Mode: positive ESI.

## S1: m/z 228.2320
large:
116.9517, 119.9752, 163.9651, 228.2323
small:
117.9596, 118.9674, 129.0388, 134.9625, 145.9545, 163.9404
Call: Likely inorganic or metal-containing ion. Confidence 0.80. Retention 4.7 min.

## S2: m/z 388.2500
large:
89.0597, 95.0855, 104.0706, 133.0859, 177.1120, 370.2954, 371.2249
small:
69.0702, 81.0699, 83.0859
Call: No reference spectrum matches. No formula scored well. Mass differences fit NH3 to 371.2249. Fragments with one fitting formula: 133.0859 C6H13O3+, 104.0706 C4H10NO2+, 95.0855 C7H11+, 89.0597 C4H9O2+, 83.0859 C6H11+, 81.0699 C6H9+, 69.0702 C5H9+. Often a marker: 133.0859 (polyethylene glycol unit), 89.0597 (polyethylene glycol unit); isomers are possible. Retention 4.7 min.

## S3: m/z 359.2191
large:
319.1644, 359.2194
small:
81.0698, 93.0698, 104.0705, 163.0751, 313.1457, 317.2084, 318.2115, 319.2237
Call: Best ion formula, uncertain: C20H32NaO4+. Confidence 0.59. Retention 4.8 min.
Chance of each structure for C20H32O4 [M+Na]+: Prostaglandin A1, CCCCCC(O)C=CC1C=CC(=O)C1CCCCCCC(=O)O, p=39%; none of these, p=61%
Assigned peaks: 81.0698 = C6H9+; 93.0698 = C7H9+; 163.0751 = C10H11O2+; 317.2084 = C18H30NaO3+ (loss of C2H2O); 359.2194 = C20H32NaO4+ precursor

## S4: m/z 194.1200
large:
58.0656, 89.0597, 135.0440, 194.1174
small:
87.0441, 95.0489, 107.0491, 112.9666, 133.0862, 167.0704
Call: C11H16NO2+; most likely C11H15NO2 as [M+H]+. No structure assigned. Confidence 0.83. Retention 4.8 min.
Chance of each structure for C11H15NO2 [M+H]+: Butyl 4-aminobenzoate, CCCCOC(=O)c1ccc(N)cc1, p=20%; pentyl pyridine-4-carboxylate, CCCCCOC(=O)c1ccncc1, p=4%; none of these, p=76%
Assigned peaks: 58.0656 = C3H8N+; 87.0441 = C4H7O2+; 135.0440 = C8H7O2+ (loss of C3H9N); 194.1174 = C11H16NO2+ precursor

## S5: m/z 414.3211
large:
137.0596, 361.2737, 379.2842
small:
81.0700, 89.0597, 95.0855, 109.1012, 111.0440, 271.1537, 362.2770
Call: Tentatively Radiclonic acid, CCC(C)CC(C)CC(CO)CC(C)C=C(C)C=C(CC(C)C(=O)O)C(=O)O or a related isomer (C23H40O5, [M+NH4]+). Confidence 0.50. Retention 4.8 min.
Chance of each structure for C23H40O5 [M+NH4]+: Radiclonic acid, CCC(C)CC(C)CC(CO)CC(C)C=C(C)C=C(CC(C)C(=O)O)C(=O)O, p=15%; CC1=C(C)C(O)(CCCCCCCCCCCCCCCCC(=O)O)OC1=O (in silico), p=3%; none of these, p=82%
Assigned peaks: 81.0700 = C6H9+; 95.0855 = C7H11+; 109.1012 = C8H13+; 111.0440 = C6H7O2+; 137.0596 = C8H9O2+; 271.1537 = C14H23O5+; 361.2737 = C23H37O3+ (loss of 2 H2O + NH3); 379.2842 = C23H39O4+ (loss of H2O + NH3)

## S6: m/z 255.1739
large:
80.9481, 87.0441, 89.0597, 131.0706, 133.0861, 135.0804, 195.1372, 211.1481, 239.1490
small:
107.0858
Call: Best ion formula, uncertain: C18H23O+. Much of the strong signal is not assigned to this ion. Retention 4.8 min.

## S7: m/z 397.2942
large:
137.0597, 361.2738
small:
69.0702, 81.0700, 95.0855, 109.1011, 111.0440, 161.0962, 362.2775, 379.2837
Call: C23H41O5+; most likely C23H40O5 as [M+H]+. No structure assigned. Confidence 0.85. Retention 4.8 min.
Chance of each structure for C23H40O5 [M+H]+: Radiclonic acid, CCC(C)CC(C)CC(CO)CC(C)C=C(C)C=C(CC(C)C(=O)O)C(=O)O, p=19%; CC1=C(C)C(O)(CCCCCCCCCCCCCCCCC(=O)O)OC1=O (in silico), p=3%; none of these, p=78%
Assigned peaks: 69.0702 = C5H9+; 81.0700 = C6H9+; 95.0855 = C7H11+; 109.1011 = C8H13+; 111.0440 = C6H7O2+; 137.0597 = C8H9O2+; 161.0962 = C11H13O+; 361.2738 = C23H37O3+ (loss of 2 H2O); 379.2837 = C23H39O4+ (loss of H2O)

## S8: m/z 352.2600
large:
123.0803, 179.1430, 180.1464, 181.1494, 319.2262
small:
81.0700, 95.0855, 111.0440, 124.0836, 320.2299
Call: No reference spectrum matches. No formula scored well. Fragments with one fitting formula: 123.0803 C8H11O+, 111.0440 C6H7O2+, 95.0855 C7H11+, 81.0700 C6H9+. Retention 4.8 min.

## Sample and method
Source given for the study: environmental samples
Acquired on: Q Exactive
Preparation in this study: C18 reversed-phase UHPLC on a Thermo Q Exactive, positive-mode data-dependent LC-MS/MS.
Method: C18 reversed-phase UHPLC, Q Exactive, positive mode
Title: EMP 500 Metabolomics
